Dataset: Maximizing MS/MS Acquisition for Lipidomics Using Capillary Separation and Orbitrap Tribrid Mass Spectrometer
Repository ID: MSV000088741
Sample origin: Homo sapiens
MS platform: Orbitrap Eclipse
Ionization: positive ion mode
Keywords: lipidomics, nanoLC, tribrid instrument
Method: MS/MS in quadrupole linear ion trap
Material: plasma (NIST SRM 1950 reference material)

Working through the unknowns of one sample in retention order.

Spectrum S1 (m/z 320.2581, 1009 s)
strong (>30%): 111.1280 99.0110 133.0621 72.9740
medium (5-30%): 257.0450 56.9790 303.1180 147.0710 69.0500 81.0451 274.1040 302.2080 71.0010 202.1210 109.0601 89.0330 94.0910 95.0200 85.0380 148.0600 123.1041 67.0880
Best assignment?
Ion formula probably C20H34NO2+. Much of the strong signal is not assigned to this ion.

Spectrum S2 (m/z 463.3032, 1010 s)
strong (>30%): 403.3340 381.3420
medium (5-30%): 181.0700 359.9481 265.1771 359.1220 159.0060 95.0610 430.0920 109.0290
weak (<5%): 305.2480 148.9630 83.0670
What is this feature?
The ion is C25H44NaO6+. This ion alone may not settle the call.

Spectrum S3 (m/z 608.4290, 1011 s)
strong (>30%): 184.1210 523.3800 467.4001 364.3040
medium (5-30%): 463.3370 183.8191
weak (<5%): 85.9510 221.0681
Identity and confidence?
Ion formula probably C31H63NO8P+. A better scan would help confirm this.

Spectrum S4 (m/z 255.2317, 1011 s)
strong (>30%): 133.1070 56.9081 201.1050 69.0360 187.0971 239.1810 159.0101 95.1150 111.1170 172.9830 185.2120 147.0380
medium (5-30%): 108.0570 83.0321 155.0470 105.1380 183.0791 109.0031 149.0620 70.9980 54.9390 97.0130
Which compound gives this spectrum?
Ion formula probably C16H31O2+. Much of the strong signal is not assigned to this ion.

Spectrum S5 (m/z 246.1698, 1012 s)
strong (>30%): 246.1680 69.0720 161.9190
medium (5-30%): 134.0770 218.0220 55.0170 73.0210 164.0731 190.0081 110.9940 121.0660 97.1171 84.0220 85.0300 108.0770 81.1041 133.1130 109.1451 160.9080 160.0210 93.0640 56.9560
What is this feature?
Ion formula probably C12H24NO4+. Much of the strong signal is not assigned to this ion.

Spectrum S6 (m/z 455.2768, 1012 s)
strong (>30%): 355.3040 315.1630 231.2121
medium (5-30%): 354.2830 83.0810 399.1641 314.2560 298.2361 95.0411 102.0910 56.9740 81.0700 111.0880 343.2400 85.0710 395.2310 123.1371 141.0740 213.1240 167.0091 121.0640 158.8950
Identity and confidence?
Losses from the precursor: C2H8NO4P to 314.2560.

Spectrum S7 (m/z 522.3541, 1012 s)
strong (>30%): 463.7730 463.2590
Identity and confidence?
Ion formula probably C26H53NO7P+. A better scan would help confirm this. Much of the strong signal is not assigned to this ion.

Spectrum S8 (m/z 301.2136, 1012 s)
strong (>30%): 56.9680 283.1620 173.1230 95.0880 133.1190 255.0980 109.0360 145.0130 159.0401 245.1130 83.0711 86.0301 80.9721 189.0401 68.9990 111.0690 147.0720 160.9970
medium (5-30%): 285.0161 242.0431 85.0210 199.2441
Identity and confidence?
Ion formula probably C18H30NaO2+. This ion alone may not settle the call.

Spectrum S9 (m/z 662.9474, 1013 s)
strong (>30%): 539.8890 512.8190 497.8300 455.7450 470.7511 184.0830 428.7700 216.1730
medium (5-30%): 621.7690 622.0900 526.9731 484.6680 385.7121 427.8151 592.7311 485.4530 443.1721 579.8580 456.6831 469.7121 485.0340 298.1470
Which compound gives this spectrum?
Reads as inorganic or metal-containing ion.

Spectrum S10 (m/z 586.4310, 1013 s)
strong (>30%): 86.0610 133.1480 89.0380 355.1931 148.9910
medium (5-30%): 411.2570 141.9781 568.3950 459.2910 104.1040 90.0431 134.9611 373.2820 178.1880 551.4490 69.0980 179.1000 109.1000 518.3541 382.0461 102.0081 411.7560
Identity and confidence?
Unknown.

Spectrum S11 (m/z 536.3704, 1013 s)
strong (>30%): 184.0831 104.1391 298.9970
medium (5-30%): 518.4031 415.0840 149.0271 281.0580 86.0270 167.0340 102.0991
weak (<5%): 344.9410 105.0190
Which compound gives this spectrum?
The ion is C27H55NO7P+. A better scan would help confirm this. Much of the strong signal is not assigned to this ion.

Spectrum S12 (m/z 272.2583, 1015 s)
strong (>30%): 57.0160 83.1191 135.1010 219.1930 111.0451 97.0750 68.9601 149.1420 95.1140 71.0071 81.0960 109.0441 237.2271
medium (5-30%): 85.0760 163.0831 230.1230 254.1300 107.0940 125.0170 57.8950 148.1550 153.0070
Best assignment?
Ion formula probably C16H34NO2+. Much of the strong signal is not assigned to this ion.

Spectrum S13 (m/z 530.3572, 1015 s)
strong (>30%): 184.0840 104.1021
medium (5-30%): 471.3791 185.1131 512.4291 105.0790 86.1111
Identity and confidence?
Ion formula probably C26H54NNaO6P+. This ion alone may not settle the call.

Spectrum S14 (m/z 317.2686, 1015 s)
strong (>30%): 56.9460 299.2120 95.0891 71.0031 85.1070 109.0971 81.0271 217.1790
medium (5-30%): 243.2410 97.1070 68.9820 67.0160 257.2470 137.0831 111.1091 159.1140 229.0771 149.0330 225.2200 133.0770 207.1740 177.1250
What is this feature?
Ion formula probably C18H37O4+. Much of the strong signal is not assigned to this ion.

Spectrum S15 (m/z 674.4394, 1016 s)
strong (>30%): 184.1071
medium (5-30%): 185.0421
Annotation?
Ion formula probably C35H65NO9P+. A better scan would help confirm this. Much of the strong signal is not assigned to this ion.

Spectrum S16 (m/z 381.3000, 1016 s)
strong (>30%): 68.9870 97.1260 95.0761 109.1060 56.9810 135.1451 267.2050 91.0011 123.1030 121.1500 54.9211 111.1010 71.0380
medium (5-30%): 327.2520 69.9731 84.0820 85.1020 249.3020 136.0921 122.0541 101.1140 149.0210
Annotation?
No annotation.

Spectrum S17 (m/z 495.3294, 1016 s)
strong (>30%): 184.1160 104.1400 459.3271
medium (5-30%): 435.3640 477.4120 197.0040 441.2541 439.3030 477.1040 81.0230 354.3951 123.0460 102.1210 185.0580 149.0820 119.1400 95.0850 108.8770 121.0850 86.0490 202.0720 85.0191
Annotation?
Unknown.

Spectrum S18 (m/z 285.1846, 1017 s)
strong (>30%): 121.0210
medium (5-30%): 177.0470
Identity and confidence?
The ion is C19H25O2+. A better scan would help confirm this. Much of the strong signal is not assigned to this ion.

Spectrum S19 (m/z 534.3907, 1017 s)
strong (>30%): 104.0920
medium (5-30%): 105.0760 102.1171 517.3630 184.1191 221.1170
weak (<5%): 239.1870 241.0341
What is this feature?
The ion is C28H57NO6P+. A better scan would help confirm this.

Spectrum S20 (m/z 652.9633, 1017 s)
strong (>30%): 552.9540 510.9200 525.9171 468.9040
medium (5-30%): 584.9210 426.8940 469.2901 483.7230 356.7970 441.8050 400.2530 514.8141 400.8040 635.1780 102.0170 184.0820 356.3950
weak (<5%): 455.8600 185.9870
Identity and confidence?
Reads as inorganic or metal-containing ion.

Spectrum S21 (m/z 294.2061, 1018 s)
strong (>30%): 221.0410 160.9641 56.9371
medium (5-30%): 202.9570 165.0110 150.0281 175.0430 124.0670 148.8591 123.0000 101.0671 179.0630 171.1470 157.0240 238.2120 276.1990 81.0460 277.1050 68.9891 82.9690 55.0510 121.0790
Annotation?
Ion formula probably C17H28NO3+. Much of the strong signal is not assigned to this ion.

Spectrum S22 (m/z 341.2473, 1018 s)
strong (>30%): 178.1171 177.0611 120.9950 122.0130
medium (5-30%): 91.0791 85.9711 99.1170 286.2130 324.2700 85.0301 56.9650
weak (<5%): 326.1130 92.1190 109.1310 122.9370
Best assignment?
The ion is C23H33O2+. A better scan would help confirm this. Much of the strong signal is not assigned to this ion.
